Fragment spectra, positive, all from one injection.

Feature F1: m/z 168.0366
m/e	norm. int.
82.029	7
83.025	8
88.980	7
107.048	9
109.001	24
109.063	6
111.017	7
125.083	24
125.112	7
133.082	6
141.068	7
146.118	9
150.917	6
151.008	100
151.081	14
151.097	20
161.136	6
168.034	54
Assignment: Low-mass fragments fit 111.017 C4H3N2O2+. No formula scored well. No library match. Elutes at 11.7 min.

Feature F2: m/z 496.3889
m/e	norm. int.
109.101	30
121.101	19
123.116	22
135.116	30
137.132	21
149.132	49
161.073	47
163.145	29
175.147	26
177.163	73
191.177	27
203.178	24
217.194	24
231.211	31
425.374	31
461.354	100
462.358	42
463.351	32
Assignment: Precursor loses H2O + NH3 to 461.354. Candidate ion formulas, none certain: C31H50N3O2+ 0.11. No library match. Elutes at 11.9 min.

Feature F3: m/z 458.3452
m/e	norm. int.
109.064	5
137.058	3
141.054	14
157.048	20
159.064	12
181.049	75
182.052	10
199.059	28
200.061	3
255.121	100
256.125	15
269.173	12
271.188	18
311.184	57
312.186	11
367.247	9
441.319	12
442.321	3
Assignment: Precursor loses NH3 to 441.319. No formula scored well. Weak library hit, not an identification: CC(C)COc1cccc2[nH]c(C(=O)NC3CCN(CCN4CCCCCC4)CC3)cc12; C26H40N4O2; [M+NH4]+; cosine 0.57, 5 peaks. Elutes at 11.5 min.

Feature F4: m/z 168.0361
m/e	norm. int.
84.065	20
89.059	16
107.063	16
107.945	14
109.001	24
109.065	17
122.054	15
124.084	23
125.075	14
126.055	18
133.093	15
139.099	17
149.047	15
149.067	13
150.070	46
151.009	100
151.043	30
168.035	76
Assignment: Precursor loses NH3 to 151.009. No formula scored well. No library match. Elutes at 11.6 min.

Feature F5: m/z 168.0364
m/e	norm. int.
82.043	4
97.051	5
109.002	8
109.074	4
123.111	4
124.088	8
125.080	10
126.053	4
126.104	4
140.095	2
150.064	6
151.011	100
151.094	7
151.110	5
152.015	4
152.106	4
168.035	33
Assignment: Candidate ion formulas, none certain: C4H7N3NaO3+ 0.12. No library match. Elutes at 11.8 min.

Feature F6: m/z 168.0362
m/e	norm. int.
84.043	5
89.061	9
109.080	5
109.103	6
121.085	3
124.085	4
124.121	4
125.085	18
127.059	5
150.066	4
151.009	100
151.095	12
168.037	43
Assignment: Precursor loses NH3 to 151.009. No formula scored well. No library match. Elutes at 11.8 min.

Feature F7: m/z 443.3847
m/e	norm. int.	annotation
95.087	27	C7H11+
109.101	25	C8H13+
111.118	14	C8H15+
135.117	15	C10H15+
149.131	21	C11H17+
163.149	70	C12H19+
175.145	13
177.162	16	C13H21+
189.159	20
191.177	36	C14H23+
207.173	17	C14H23O+
217.194	19	C16H25+
301.250	14	C21H33O+
303.268	12	C21H35O+
425.375	100	C30H49O+
426.373	14
427.392	46
443.389	44	precursor
Assignment: Ion formula probably C30H51O2+. Estimated probability 0.89. Elutes at 11.8 min.
Structure candidates, most likely first: 0.07 Canophyllol, CC1C(=O)CCC2C1(C)CCC1C2(C)CCC2(C)C3CC(C)(C)CCC3(CO)CCC12C as [M+H]+; 0.06 29-Hydroxyfriedelan-3-one, CC1C(=O)CCC2C1(C)CCC1C2(C)CCC2(C)C3CC(C)(CO)CCC3(C)CCC12C as [M+H]+; 0.03 Protopanaxadiol, CC(C)=CCCC(C)(O)C1CCC2(C)C1C(O)CC1C3(C)CCC(O)C(C)(C)C3CCC12C as [M+H-H2O]+; 0.84 not listed

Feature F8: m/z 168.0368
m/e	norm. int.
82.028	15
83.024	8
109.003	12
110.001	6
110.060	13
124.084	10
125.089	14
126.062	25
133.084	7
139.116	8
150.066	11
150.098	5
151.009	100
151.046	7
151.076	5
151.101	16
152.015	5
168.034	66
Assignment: Precursor loses NH3 to 151.009. Low-mass fragments fit 83.024 C3H3N2O+. Candidate ion formulas, none certain: C4H7N3NaO3+ 0.14. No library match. Elutes at 11.8 min.

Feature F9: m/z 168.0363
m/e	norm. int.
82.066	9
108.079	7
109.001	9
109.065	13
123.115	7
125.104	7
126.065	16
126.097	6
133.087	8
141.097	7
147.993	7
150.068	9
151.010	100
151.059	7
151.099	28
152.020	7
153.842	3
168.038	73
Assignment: Precursor loses NH3 to 151.010. No formula scored well. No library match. Elutes at 12.0 min.

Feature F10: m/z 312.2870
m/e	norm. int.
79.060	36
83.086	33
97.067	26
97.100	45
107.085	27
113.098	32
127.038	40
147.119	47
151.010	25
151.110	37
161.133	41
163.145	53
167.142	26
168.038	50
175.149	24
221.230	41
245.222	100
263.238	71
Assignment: Ion formula probably C19H38NO2+. This scan alone may not settle the call. Some main peaks are unassigned, so the spectrum may be mixed. Elutes at 11.6 min.

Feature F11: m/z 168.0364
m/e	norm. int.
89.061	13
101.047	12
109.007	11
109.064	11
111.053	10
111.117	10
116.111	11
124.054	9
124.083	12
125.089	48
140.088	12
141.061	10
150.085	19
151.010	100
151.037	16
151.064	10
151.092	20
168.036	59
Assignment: Precursor loses NH3 to 151.010. No formula scored well. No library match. Elutes at 11.6 min.

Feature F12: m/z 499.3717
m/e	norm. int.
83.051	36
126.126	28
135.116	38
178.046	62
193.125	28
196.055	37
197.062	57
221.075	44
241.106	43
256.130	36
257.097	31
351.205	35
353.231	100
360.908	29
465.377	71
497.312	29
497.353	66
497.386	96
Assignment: Low-mass fragments fit 126.126 C8H16N+, 83.051 C5H7O+. No formula scored well. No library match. Elutes at 11.5 min.

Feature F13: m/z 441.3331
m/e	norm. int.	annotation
81.071	17	C6H9+
95.088	13
109.101	14	C8H13+
123.117	12	C9H15+
135.115	11	C10H15+
137.132	16	C10H17+
149.133	31	C11H17+
165.090	100	C10H13O2+
166.093	11
179.105	10	C11H15O2+
205.121	31	C13H17O2+
205.193	20	C15H25+
231.139	33	C15H19O2+
273.182	16	C18H25O2+
299.199	8	C20H27O2+
341.248	13	C23H33O2+
423.326	83	C29H43O2+
424.325	26
Assignment: [M+H]+ of C29H44O3; a weak lead is Vatiquinone, CC(C)=CCCC(C)=CCCC(C)=CCCC(C)(O)CCC1=C(C)C(=O)C(C)=C(C)C1=O or something close to it. Class: Prenol lipids. Estimated probability 0.51. Elutes at 11.9 min.
Structure candidates for C29H44O3 [M+H]+, most likely first: 0.33 Vatiquinone, CC(C)=CCCC(C)=CCCC(C)=CCCC(C)(O)CCC1=C(C)C(=O)C(C)=C(C)C1=O; 0.05 CC(C)=CCCC(C)=CCCC(C)=CCCC1(C)CCc2c(CO)c(O)c(C)c(C)c2O1; 0.05 13'-hydroxy-alpha-tocotrienol, CC(=CCCC(C)=CCCC(C)=CCCC1(C)CCc2c(C)c(O)c(C)c(C)c2O1)CO; 0.03 CCC(C)=CCCC(C)=CCCC(C)=CCC(C)(O)CCC1=C(C)C(=O)C(C)=C(C)C1=O; 0.54 not listed

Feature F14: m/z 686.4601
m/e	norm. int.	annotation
107.049	3
149.059	7	C9H9O2+
205.122	2
219.173	10	C15H23O+
279.121	43	C15H19O5+
280.123	4
335.184	12	C19H27O5+
336.184	2
391.249	2
445.184	100	C24H29O8+
446.188	30
447.191	6
501.247	48	C28H37O8+
502.251	16
557.310	19	C32H45O8+
558.310	7
686.462	32	precursor
Assignment: Ion formula probably C40H64NO8+. Estimated probability 0.61. Elutes at 11.7 min.
Structure candidates for C40H60O8 [M+NH4]+, most likely first: 0.20 CC(C)(C)c1cc(CCC(=O)OCC2(COC(=O)CCc3cc(C(C)(C)C)c(O)c(C(C)(C)C)c3)COCOC2)cc(C(C)(C)C)c1O (in silico); 0.80 not listed

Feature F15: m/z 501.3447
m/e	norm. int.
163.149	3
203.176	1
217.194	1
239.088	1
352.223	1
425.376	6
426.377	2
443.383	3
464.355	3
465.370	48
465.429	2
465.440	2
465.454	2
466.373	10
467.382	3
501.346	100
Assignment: Precursor loses HCl to 465.370. Low-mass fragments fit 163.149 C12H19+. No formula scored well. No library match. Elutes at 11.8 min.

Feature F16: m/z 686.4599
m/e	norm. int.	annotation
107.049	3
149.059	6	C9H9O2+
205.122	3
219.174	10	C15H23O+
279.121	33	C15H19O5+
280.124	5
335.183	9	C19H27O5+
445.184	100	C24H29O8+
446.189	27
447.188	3
501.247	47	C28H37O8+
502.250	14
557.308	23	C32H45O8+
558.313	7
686.461	38	precursor
Assignment: Ion formula probably C40H64NO8+. Estimated probability 0.61. Elutes at 11.6 min.
Structure candidates for C40H60O8 [M+NH4]+, most likely first: 0.20 CC(C)(C)c1cc(CCC(=O)OCC2(COC(=O)CCc3cc(C(C)(C)C)c(O)c(C(C)(C)C)c3)COCOC2)cc(C(C)(C)C)c1O (in silico); 0.80 not listed

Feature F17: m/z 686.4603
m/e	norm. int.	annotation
107.049	3
149.059	5	C9H9O2+
205.119	3
219.173	10	C15H23O+
279.121	41	C15H19O5+
280.123	6
335.184	9	C19H27O5+
391.245	2
445.185	100	C24H29O8+
446.188	28
447.192	5
501.247	45	C28H37O8+
502.249	14
503.253	2
557.309	22	C32H45O8+
558.313	7
686.462	32	precursor
Assignment: Ion formula probably C40H64NO8+. Estimated probability 0.61. Elutes at 11.7 min.
Structure candidates for C40H60O8 [M+NH4]+, most likely first: 0.20 CC(C)(C)c1cc(CCC(=O)OCC2(COC(=O)CCc3cc(C(C)(C)C)c(O)c(C(C)(C)C)c3)COCOC2)cc(C(C)(C)C)c1O (in silico); 0.80 not listed

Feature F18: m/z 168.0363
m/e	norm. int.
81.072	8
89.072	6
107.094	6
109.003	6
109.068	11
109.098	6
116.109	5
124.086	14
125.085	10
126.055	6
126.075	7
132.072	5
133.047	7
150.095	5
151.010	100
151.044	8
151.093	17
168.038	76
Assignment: Precursor loses NH3 to 151.010. No formula scored well. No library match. Elutes at 11.7 min.

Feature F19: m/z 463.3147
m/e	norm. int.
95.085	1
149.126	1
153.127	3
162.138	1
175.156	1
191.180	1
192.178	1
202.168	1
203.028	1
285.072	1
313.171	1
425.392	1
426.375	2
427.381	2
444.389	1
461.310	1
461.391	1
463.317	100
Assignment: Ion formula C29H44NaO3+; adduct and structure open. This ion alone may not settle the call. Elutes at 12.0 min.

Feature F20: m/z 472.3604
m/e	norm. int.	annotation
153.054	91	C8H9O3+
154.058	8
171.064	78	C8H11O4+
172.067	7
283.189	100	C16H27O4+
284.191	19
285.194	2
325.199	4
395.314	5	C24H43O4+
455.335	12	C26H47O6+
456.339	3
Assignment: Ion C26H50NO6+, likely [M+NH4]+ of C26H46O6; structure open. Estimated probability 0.73. Elutes at 12.0 min.

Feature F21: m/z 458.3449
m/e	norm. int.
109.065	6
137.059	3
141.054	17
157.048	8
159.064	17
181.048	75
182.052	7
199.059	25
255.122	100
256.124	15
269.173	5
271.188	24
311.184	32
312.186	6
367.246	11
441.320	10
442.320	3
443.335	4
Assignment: No formula scored well. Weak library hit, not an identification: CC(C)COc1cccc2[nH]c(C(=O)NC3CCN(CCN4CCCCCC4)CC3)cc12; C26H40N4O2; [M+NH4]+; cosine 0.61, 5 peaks. Elutes at 11.6 min.

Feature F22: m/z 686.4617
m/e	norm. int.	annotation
107.050	4
149.058	2
163.111	3
205.121	3
219.173	8	C15H23O+
279.120	25	C15H19O5+
280.123	4
335.184	6	C19H27O5+
391.247	3
445.184	100	C24H29O8+
445.269	3
446.187	24
447.186	3
501.246	50	C28H37O8+
502.253	13
557.305	20	C32H45O8+
558.307	7
686.459	37	precursor
Assignment: Ion formula probably C40H64NO8+. Estimated probability 0.61. Elutes at 11.7 min.
Structure candidates for C40H60O8 [M+NH4]+, most likely first: 0.20 CC(C)(C)c1cc(CCC(=O)OCC2(COC(=O)CCc3cc(C(C)(C)C)c(O)c(C(C)(C)C)c3)COCOC2)cc(C(C)(C)C)c1O (in silico); 0.80 not listed

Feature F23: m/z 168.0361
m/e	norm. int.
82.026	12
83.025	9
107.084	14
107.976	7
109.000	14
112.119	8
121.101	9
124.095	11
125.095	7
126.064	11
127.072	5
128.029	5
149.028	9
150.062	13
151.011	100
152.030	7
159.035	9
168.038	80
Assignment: Precursor loses NH3 to 151.011. Candidate ion formulas, none certain: C4H7N3NaO3+ 0.13. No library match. Elutes at 11.7 min.

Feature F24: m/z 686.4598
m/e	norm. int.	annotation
107.048	2
149.058	5	C9H9O2+
205.120	2
219.174	8	C15H23O+
279.121	41	C15H19O5+
280.123	6
335.181	7
445.183	100	C24H29O8+
446.186	31
447.187	4
501.246	57	C28H37O8+
502.248	19
503.251	3
557.309	22	C32H45O8+
557.362	2
558.315	9
686.462	40	precursor
Assignment: Ion formula probably C40H64NO8+. Estimated probability 0.61. Elutes at 11.6 min.
Structure candidates for C40H60O8 [M+NH4]+, most likely first: 0.20 CC(C)(C)c1cc(CCC(=O)OCC2(COC(=O)CCc3cc(C(C)(C)C)c(O)c(C(C)(C)C)c3)COCOC2)cc(C(C)(C)C)c1O (in silico); 0.80 not listed

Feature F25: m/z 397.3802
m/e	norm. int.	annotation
83.086	7	C6H11+
109.102	6	C8H13+
135.117	9	C10H15+
147.116	13	C11H15+
149.131	8	C11H17+
161.129	12
163.149	8	C12H19+
189.158	5
203.186	4
215.177	5	C16H23+
217.196	6	C16H25+
229.198	6
243.210	9	C18H27+
247.234	4
257.227	6	C19H29+
287.277	7
337.262	5
397.380	100	precursor
Assignment: Ion formula probably C29H49+. Estimated probability 0.57. Elutes at 11.6 min.

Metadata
Source given for the study: eudicotyledons
MS platform: Maxis II q-TOF
Preparation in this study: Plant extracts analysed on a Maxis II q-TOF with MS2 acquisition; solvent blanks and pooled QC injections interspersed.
This injection: material: main branch
Data set: Various plant parts
Tags: Euphorbia, LC-MS
